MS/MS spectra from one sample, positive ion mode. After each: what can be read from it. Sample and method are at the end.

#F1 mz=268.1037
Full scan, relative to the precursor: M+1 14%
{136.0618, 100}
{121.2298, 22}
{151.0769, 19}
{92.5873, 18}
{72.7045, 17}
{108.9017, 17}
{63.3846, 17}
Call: Tentative composition C10H14N5O4+. Some main peaks are unassigned, so the spectrum may be mixed. tR 3.3 min. CE 50.

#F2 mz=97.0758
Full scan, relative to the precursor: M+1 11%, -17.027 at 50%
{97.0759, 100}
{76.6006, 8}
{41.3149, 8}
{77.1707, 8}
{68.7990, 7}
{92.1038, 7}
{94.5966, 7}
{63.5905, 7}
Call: Tentative composition C5H9N2+. A better scan would help confirm this. tR 3.3 min. CE 50.

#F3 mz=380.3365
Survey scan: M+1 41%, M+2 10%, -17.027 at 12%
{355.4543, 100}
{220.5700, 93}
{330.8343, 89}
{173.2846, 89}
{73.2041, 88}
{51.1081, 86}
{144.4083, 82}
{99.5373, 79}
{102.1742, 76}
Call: Tentative composition C20H46NO5+. A better scan would help confirm this. Some main peaks are unassigned, so the spectrum may be mixed. tR 3.3 min. CE 50.

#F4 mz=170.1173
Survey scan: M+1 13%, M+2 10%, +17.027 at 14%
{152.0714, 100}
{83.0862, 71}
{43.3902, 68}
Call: Tentative composition C9H16NO2+. Some main peaks are unassigned, so the spectrum may be mixed. tR 3.3 min. CE 50.

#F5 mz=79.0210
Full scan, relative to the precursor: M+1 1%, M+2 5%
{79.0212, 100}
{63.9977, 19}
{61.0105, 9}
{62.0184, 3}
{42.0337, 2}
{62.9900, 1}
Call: Fragment formulas: 62.9900 CH3OS+, 61.0105 C2H5S+. [M+H]+ of C2H6OS, probably Dimethyl sulfoxide, C[S+](C)[O-]. Estimated probability 0.90. tR 3.3 min. CE 50.
Possible structures for C2H6OS [M+H]+ (probability): Dimethyl sulfoxide, C[S+](C)[O-] (0.90); other (0.10)

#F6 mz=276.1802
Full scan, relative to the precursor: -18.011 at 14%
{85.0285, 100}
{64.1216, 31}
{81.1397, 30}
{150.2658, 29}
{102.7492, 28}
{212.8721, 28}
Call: Ion formula C13H26NO5+; adduct and structure open. A better scan would help confirm this. Some main peaks are unassigned, so the spectrum may be mixed. tR 3.3 min. CE 50.

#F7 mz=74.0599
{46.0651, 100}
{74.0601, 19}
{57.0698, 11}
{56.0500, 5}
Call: C3H8NO+; most likely C3H7NO as [M+H]+. No structure assigned. Estimated probability 0.98. The spectrum may be mixed. tR 3.3 min. CE 50.
Possible structures for C3H7NO [M+H]+ (probability): Dimethylformamide, CN(C)C=O (0.49); N-Methylacetamide, CNC(C)=O (0.11); other (0.40)

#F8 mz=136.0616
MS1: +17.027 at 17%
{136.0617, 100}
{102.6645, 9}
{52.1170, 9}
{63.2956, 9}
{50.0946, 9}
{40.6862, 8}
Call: Ion formula C5H6N5+; adduct and structure open. A better scan would help confirm this. tR 3.4 min. CE 50.

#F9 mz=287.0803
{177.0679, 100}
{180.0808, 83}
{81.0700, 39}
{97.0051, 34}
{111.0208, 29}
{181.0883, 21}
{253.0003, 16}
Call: Fragments: 177.0679 C7H14O3P+, 111.0208 C2H8O3P+, 97.0051 CH6O3P+, 81.0700 C6H9+. Tentative composition C9H21O6P2+. Estimated probability 0.70. tR 3.3 min. CE 50.
Possible structures for C9H20O6P2 [M+H]+ (probability): CCC1(COP(C)(=O)OC)COP(C)(=O)OC1 (0.38); other (0.62)

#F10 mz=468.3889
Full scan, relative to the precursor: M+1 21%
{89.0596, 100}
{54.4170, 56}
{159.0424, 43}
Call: Tentative composition C24H54NO7+. A better scan would help confirm this. Estimated probability 0.69. tR 3.3 min. CE 50.
Possible structures for C24H50O7 [M+NH4]+ (probability): Hexaethylene glycol monododecyl ether, CCCCCCCCCCCCOCCOCCOCCOCCOCCOCCO (0.17); other (0.83)

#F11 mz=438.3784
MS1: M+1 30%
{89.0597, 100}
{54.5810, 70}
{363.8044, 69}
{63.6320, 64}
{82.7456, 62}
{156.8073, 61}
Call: Tentative composition C23H52NO6+. A better scan would help confirm this. Some main peaks are unassigned, so the spectrum may be mixed. tR 3.3 min. CE 50.

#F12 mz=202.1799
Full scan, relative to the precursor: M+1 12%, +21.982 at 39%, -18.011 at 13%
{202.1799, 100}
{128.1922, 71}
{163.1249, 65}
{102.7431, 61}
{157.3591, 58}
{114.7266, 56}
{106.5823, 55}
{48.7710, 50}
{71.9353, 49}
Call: Ion formula C11H24NO2+; adduct and structure open. A better scan would help confirm this. Some main peaks are unassigned, so the spectrum may be mixed. tR 3.3 min. CE 50.

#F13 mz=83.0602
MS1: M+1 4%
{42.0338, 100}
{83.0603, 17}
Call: Ion formula C4H7N2+; adduct and structure open. A better scan would help confirm this. Estimated probability 0.97. tR 3.3 min. CE 50.

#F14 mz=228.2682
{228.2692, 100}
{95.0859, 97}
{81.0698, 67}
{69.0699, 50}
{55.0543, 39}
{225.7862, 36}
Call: Assigned ions: 69.0699 C5H9+, 55.0543 C4H7+. C15H34N+; most likely C15H30 as [M+NH4]+. No structure assigned. The spectrum may be mixed. tR 3.4 min. CE 50.

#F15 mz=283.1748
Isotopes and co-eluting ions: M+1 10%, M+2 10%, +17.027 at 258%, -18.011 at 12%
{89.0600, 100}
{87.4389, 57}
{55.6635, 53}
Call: Ion formula C12H27O7+; adduct and structure open. A better scan would help confirm this. tR 3.3 min. CE 50.

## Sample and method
Species: Homo sapiens (uninfected)
Instrument: Thermo Orbitrap Exploris 240
Time: 12 h
Material: red blood cells
Health: uninfected
Dose: 41 µM
Sample: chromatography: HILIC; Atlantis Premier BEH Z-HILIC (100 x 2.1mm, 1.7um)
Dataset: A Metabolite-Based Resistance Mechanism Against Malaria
